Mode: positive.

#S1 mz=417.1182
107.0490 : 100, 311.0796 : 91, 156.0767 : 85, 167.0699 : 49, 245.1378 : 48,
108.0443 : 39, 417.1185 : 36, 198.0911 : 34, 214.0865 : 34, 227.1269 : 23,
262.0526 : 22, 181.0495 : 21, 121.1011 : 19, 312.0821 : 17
[M+H]+ of C19H20N4O5S; best candidate, uncertain: COc1cc(NS(=O)(=O)c2ccc(NCc3ccccc3O)cc2)nc(OC)n1. Estimated probability 0.53. Elutes at 4.2 min.
Possible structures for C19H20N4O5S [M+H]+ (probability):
0.53 COc1cc(NS(=O)(=O)c2ccc(NCc3ccccc3O)cc2)nc(OC)n1
0.47 none of these
Assigned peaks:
107.0490 C7H7O+
108.0443 C6H6NO+
121.1011 C9H13+
156.0767 C6H10N3O2+
167.0699 C9H11O3+
245.1378 C13H17N4O+
262.0526 C13H12NO3S+
311.0796 C12H15N4O4S+
417.1185 precursor

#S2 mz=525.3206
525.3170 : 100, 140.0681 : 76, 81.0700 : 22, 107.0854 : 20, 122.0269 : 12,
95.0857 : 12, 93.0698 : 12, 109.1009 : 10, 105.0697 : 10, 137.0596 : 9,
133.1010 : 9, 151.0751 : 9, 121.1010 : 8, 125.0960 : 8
Best ion formula, uncertain: C30H46NaO6+. This ion alone may not settle the call. Estimated probability 0.63. Elutes at 4.2 min.
Assigned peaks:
81.0700 C6H9+
93.0698 C7H9+
95.0857 C7H11+
105.0697 C8H9+
107.0854 C8H11+
109.1009 C8H13+
121.1010 C9H13+
125.0960 C8H13O+
133.1010 C10H13+
137.0596 C8H9O2+
151.0751 C9H11O2+
525.3170 precursor

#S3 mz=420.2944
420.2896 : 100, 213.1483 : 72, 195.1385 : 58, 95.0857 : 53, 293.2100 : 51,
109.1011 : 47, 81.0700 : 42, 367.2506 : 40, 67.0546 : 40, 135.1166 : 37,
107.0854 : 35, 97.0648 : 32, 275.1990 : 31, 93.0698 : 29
Best ion formula, uncertain: C21H42NO7+. Estimated probability 0.66. Elutes at 4.2 min.
Assigned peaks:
67.0546 C5H7+
81.0700 C6H9+
93.0698 C7H9+
95.0857 C7H11+
97.0648 C6H9O+
107.0854 C8H11+
109.1011 C8H13+
135.1166 C10H15+
195.1385 C12H19O2+
213.1483 C12H21O3+
275.1990 C18H27O2+
293.2100 C18H29O3+

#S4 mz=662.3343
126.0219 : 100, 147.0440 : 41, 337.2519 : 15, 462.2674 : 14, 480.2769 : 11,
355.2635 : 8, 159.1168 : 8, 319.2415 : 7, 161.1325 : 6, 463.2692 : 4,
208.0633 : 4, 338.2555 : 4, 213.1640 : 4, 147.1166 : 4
C35H52NO9S+; most likely C35H51NO9S as [M+H]+. No structure assigned. Estimated probability 0.85. Elutes at 4.3 min.
Assigned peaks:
126.0219 C2H8NO3S+
147.0440 C9H7O2+
159.1168 C12H15+
161.1325 C12H17+
319.2415 C24H31+
337.2519 C24H33O+
355.2635 C24H35O2+

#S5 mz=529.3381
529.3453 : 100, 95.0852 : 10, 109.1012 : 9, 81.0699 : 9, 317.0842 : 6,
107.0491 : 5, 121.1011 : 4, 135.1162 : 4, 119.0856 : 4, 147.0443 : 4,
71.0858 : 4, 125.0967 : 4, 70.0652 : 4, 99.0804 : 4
Fragments with one fitting formula: 135.1162 C10H15+, 125.0967 C8H13O+, 121.1011 C9H13+, 119.0856 C9H11+, 109.1012 C8H13+, 95.0852 C7H11+, 81.0699 C6H9+, 71.0858 C5H11+, 70.0652 C4H8N+. Elutes at 4.4 min.

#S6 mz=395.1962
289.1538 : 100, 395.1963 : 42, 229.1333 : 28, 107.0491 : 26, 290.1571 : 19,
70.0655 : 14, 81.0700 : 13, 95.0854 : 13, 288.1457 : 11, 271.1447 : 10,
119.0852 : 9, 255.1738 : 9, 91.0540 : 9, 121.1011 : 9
Fragments with one fitting formula: 121.1011 C9H13+, 119.0852 C9H11+, 95.0854 C7H11+, 91.0540 C7H7+, 81.0700 C6H9+, 70.0655 C4H8N+. Candidate ion formulas, none certain: C23H27N2O4+, score 0.41. Elutes at 4.4 min.

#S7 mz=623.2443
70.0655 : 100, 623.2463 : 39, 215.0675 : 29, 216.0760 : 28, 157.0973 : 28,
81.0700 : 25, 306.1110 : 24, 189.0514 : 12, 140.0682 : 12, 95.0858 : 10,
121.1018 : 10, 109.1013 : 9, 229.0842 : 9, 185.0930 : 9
Fragments with one fitting formula: 121.1018 C9H13+, 109.1013 C8H13+, 95.0858 C7H11+, 81.0700 C6H9+, 70.0655 C4H8N+. Elutes at 4.4 min.

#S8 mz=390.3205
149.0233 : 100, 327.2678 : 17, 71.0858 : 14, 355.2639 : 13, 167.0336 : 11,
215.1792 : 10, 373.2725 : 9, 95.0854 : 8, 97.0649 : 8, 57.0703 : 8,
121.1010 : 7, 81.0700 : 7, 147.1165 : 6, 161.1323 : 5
The ion is C21H44NO5+. A better scan would help confirm this. Elutes at 4.5 min.

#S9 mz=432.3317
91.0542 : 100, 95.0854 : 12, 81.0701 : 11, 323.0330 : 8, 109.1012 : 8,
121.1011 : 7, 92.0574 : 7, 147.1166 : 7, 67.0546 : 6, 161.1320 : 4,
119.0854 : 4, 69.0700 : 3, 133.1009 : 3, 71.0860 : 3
Fragments with one fitting formula: 147.1166 C11H15+, 121.1011 C9H13+, 109.1012 C8H13+, 95.0854 C7H11+, 91.0542 C7H7+, 81.0701 C6H9+, 67.0546 C5H7+. Candidate ion formulas, none certain: C23H46NO6+, score 0.45. Elutes at 4.5 min.

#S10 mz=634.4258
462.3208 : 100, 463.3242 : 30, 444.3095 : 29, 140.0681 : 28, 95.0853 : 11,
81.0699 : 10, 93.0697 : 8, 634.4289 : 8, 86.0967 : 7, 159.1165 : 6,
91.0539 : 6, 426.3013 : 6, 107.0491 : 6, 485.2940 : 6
Fragments with one fitting formula: 159.1165 C12H15+, 95.0853 C7H11+, 93.0697 C7H9+, 91.0539 C7H7+, 86.0967 C5H12N+, 81.0699 C6H9+. Elutes at 4.5 min.

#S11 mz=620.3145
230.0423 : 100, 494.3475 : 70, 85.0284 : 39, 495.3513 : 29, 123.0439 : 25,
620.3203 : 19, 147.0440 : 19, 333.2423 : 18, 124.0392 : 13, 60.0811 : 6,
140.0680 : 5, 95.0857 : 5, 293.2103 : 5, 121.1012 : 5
Fragments with one fitting formula: 95.0857 C7H11+, 85.0284 C4H5O2+, 60.0811 C3H10N+. Candidate ion formulas, none certain: C29H51NO11P+, score 0.09. Elutes at 4.5 min.

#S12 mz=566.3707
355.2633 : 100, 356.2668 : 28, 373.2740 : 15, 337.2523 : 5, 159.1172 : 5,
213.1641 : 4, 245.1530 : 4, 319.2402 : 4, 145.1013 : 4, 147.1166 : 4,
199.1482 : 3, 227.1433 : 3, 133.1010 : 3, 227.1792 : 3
C31H52NO8+; most likely C31H48O8 as [M+NH4]+. No structure assigned. Likely class: Steroids and steroid derivatives. Estimated probability 0.74. Elutes at 4.5 min.
Assigned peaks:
159.1172 C12H15+
213.1641 C16H21+
245.1530 C16H21O2+
355.2633 C24H35O2+
373.2740 C24H37O3+

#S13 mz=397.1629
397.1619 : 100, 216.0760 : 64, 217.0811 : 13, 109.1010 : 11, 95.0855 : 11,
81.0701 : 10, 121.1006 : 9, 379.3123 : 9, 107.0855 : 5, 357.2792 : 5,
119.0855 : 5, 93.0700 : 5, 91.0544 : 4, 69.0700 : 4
C21H26NaO6+; most likely C21H26O6 as [M+Na]+. No structure assigned. Estimated probability 0.88. Elutes at 4.6 min.
Possible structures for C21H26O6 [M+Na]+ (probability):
0.39 C=CCc1cc(OC)c(OC(C)C(O)c2ccc(O)c(OC)c2)c(OC)c1
0.04 C=CCc1cc(OC)c(OC(C)C(O)c2cc(O)cc(OC)c2)c(OC)c1
0.57 none of these
Assigned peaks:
69.0700 C5H9+
81.0701 C6H9+
91.0544 C7H7+
93.0700 C7H9+
95.0855 C7H11+
107.0855 C8H11+
109.1010 C8H13+
119.0855 C9H11+
121.1006 C9H13+
216.0760 C11H13NaO3+•
397.1619 precursor

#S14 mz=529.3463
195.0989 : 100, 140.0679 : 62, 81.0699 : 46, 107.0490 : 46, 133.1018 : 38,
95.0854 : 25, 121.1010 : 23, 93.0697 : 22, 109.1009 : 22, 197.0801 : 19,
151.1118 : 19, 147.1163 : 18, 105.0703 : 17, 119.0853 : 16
Fragments with one fitting formula: 147.1163 C11H15+, 133.1018 C10H13+, 121.1010 C9H13+, 119.0853 C9H11+, 109.1009 C8H13+, 105.0703 C8H9+, 95.0854 C7H11+, 93.0697 C7H9+, 81.0699 C6H9+. Elutes at 4.6 min.

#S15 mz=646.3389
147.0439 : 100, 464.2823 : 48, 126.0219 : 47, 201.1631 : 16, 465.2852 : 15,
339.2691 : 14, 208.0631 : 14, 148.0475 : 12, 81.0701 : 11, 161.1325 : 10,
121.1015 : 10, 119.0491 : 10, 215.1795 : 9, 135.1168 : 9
Fragments with one fitting formula: 161.1325 C12H17+, 135.1168 C10H15+, 121.1015 C9H13+, 81.0701 C6H9+. Elutes at 4.7 min.

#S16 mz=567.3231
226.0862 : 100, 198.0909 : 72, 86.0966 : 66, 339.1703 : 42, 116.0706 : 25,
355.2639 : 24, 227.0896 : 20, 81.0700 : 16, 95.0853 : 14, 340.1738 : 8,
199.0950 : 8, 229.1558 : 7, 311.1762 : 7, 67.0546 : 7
Fragments with one fitting formula: 116.0706 C5H10NO2+, 95.0853 C7H11+, 86.0966 C5H12N+, 81.0700 C6H9+, 67.0546 C5H7+. Elutes at 4.7 min.

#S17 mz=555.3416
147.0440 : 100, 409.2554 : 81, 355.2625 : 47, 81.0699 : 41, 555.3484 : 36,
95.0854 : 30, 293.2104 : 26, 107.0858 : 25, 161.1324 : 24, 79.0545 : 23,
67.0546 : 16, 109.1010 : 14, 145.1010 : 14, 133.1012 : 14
Fragments with one fitting formula: 161.1324 C12H17+, 145.1010 C11H13+, 133.1012 C10H13+, 109.1010 C8H13+, 107.0858 C8H11+, 95.0854 C7H11+, 81.0699 C6H9+, 79.0545 C6H7+, 67.0546 C5H7+. Candidate ion formulas, none certain: C30H52O7P+, score 0.17; C32H47N2O6+, score 0.15. Elutes at 4.7 min.

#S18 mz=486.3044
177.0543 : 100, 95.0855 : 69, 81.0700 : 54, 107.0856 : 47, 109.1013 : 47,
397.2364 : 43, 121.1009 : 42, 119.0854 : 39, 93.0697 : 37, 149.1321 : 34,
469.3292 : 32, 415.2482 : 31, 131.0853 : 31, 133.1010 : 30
Best ion formula, uncertain: C25H44NO8+. Estimated probability 0.51. Elutes at 4.8 min.
Assigned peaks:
81.0700 C6H9+
93.0697 C7H9+
95.0855 C7H11+
107.0856 C8H11+
109.1013 C8H13+
119.0854 C9H11+
121.1009 C9H13+
131.0853 C10H11+
133.1010 C10H13+
149.1321 C11H17+
177.0543 C10H9O3+
397.2364 C25H33O4+
415.2482 C25H35O5+

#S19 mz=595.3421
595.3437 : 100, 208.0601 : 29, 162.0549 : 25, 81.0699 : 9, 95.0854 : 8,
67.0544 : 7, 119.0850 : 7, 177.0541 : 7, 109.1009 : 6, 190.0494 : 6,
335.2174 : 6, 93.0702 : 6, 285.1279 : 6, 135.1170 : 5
Fragments with one fitting formula: 135.1170 C10H15+, 119.0850 C9H11+, 109.1009 C8H13+, 95.0854 C7H11+, 93.0702 C7H9+, 81.0699 C6H9+, 67.0544 C5H7+. Elutes at 4.8 min.

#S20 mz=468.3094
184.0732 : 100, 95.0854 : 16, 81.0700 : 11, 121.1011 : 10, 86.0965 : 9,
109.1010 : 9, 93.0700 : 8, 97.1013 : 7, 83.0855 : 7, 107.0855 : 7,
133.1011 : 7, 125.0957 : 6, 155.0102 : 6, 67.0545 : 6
The ion is C22H47NO7P+. A better scan would help confirm this. Estimated probability 0.91. Elutes at 4.8 min.
Assigned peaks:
67.0545 C5H7+
81.0700 C6H9+
83.0855 C6H11+
86.0965 C5H12N+
93.0700 C7H9+
95.0854 C7H11+
97.1013 C7H13+
107.0855 C8H11+
109.1010 C8H13+
121.1011 C9H13+
125.0957 C8H13O+
133.1011 C10H13+
155.0102 C3H8O5P+
184.0732 C5H15NO4P+

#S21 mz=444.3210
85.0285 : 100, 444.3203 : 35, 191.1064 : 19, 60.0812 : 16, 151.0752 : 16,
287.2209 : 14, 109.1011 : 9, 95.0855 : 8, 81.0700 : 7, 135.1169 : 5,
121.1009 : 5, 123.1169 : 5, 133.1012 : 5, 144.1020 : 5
Fragments with one fitting formula: 135.1169 C10H15+, 121.1009 C9H13+, 109.1011 C8H13+, 95.0855 C7H11+, 85.0285 C4H5O2+, 81.0700 C6H9+, 60.0812 C3H10N+. Candidate ion formulas, none certain: C26H42N3O3+, score 0.28. Elutes at 4.8 min.

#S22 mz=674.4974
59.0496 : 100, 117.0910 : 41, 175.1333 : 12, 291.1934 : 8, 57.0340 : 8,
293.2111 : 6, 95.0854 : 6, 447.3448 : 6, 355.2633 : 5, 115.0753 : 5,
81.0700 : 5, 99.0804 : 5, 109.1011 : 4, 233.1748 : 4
Candidate ion formulas, none certain: C40H68NO7+, score 0.53. Assuming C40H68NO7+: main product ions: 447.3448 C28H47O4+, 355.2633 C24H35O2+, 293.2111 C18H29O3+, 291.1934 C18H27O3+, 175.1333 C9H19O3+, 117.0910 C6H13O2+, 115.0753 C6H11O2+, 109.1011 C8H13+, 99.0804 C6H11O+, 95.0854 C7H11+, 81.0700 C6H9+, 59.0496 C3H7O+, 57.0340 C3H5O+. Elutes at 4.9 min.

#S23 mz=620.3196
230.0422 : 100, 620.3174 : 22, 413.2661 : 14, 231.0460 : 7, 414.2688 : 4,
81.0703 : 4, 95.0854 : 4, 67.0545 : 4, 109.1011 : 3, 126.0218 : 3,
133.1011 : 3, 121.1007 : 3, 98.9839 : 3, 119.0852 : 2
Best ion formula, uncertain: C33H50NO8S+. A better scan would help confirm this. Estimated probability 0.66. Elutes at 4.9 min.
Assigned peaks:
81.0703 C6H9+
230.0422 C9H10O7+•
413.2661 C26H37O4+
620.3174 precursor

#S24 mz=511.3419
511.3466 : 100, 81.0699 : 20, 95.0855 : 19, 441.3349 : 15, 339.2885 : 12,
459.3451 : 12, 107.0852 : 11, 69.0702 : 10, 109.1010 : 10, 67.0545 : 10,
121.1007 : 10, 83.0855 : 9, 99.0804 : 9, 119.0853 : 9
Fragments with one fitting formula: 121.1007 C9H13+, 119.0853 C9H11+, 109.1010 C8H13+, 107.0852 C8H11+, 95.0855 C7H11+, 83.0855 C6H11+, 81.0699 C6H9+, 69.0702 C5H9+, 67.0545 C5H7+. Elutes at 4.9 min.

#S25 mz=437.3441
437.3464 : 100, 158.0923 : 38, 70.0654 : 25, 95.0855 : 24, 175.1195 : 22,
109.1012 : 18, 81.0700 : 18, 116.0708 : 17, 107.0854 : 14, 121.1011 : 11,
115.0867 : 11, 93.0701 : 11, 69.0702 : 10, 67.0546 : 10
Probably FA 18:2 amide of arginine, C24H44N4O3, as [M+H]+. Estimated probability 0.81. Elutes at 5.0 min.
Assigned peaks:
67.0546 C5H7+
69.0702 C5H9+
70.0654 C4H8N+
81.0700 C6H9+
93.0701 C7H9+
95.0855 C7H11+
107.0854 C8H11+
109.1012 C8H13+
115.0867 C5H11N2O+
116.0708 C5H10NO2+
121.1011 C9H13+
158.0923 C6H12N3O2+
175.1195 C6H15N4O2+
437.3464 precursor

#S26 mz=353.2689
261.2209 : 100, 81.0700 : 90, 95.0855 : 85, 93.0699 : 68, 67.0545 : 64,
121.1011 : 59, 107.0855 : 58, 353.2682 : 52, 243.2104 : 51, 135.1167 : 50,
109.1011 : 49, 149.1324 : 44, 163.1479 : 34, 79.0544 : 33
Tentatively the lipid MG 18:3 (C21H36O4, [M+H]+). Estimated probability 0.57. Elutes at 5.1 min.
Assigned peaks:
67.0545 C5H7+
79.0544 C6H7+
81.0700 C6H9+
93.0699 C7H9+
95.0855 C7H11+
107.0855 C8H11+
109.1011 C8H13+
121.1011 C9H13+
135.1167 C10H15+
149.1324 C11H17+
163.1479 C12H19+
243.2104 C18H27+
261.2209 C18H29O+
353.2682 precursor

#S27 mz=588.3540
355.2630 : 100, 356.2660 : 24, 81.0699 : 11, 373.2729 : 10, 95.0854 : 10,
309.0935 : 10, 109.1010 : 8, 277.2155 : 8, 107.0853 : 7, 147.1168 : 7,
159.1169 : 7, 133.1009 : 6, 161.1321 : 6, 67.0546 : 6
Fragments with one fitting formula: 161.1321 C12H17+, 159.1169 C12H15+, 147.1168 C11H15+, 133.1009 C10H13+, 109.1010 C8H13+, 107.0853 C8H11+, 95.0854 C7H11+, 81.0699 C6H9+, 67.0546 C5H7+. Elutes at 5.1 min.

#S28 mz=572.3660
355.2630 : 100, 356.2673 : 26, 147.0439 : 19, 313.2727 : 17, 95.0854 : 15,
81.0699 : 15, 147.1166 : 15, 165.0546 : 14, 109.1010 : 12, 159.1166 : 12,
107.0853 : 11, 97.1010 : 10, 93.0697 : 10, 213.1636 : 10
Fragments with one fitting formula: 159.1166 C12H15+, 147.1166 C11H15+, 109.1010 C8H13+, 107.0853 C8H11+, 97.1010 C7H13+, 95.0854 C7H11+, 93.0697 C7H9+, 81.0699 C6H9+. Candidate ion formulas, none certain: C28H56NNaO7P+, score 0.10. Elutes at 5.1 min.

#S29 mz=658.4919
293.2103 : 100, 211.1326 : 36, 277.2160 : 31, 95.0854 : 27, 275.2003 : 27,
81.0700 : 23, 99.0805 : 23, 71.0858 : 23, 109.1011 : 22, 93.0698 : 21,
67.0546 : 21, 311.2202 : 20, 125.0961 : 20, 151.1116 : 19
Fragments with one fitting formula: 109.1011 C8H13+, 95.0854 C7H11+, 93.0698 C7H9+, 81.0700 C6H9+, 71.0858 C5H11+, 67.0546 C5H7+. Elutes at 5.1 min.

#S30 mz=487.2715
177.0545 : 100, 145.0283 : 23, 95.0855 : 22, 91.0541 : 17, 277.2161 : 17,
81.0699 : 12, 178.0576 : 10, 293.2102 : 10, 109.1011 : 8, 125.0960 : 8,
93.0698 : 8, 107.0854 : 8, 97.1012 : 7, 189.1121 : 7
Best ion formula, uncertain: C28H39O7+. Estimated probability 0.53. Elutes at 5.1 min.
Assigned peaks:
81.0699 C6H9+
91.0541 C7H7+
93.0698 C7H9+
95.0855 C7H11+
97.1012 C7H13+
107.0854 C8H11+
109.1011 C8H13+
125.0960 C8H13O+
145.0283 C9H5O2+
177.0545 C10H9O3+
189.1121 C9H17O4+
277.2161 C18H29O2+
293.2102 C18H29O3+

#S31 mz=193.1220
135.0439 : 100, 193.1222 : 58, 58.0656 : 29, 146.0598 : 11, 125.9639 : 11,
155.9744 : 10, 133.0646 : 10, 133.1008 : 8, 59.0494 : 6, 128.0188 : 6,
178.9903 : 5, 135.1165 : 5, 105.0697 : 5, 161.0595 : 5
C12H17O2+; most likely C12H16O2 as [M+H]+. No structure assigned. Estimated probability 0.82. Elutes at 5.2 min.
Possible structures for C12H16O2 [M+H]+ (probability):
0.25 Benzyl isovalerate, CC(C)CC(=O)OCc1ccccc1
0.13 Dimethylbenzylcarbinyl acetate, CC(=O)OC(C)(C)Cc1ccccc1
0.03 CC=CC=C1C=C(CCCC)C(=O)O1 (in silico)
0.59 none of these
Assigned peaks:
59.0494 C3H7O+
105.0697 C8H9+
133.0646 C9H9O+
133.1008 C10H13+
135.0439 C8H7O2+
135.1165 C10H15+
193.1222 precursor

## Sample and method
Source: Mus musculus
MS platform: Q Exactive
Method: C18 UHPLC, Q Exactive, positive mode
Material: feces
Strain: C57BL/6N
Title: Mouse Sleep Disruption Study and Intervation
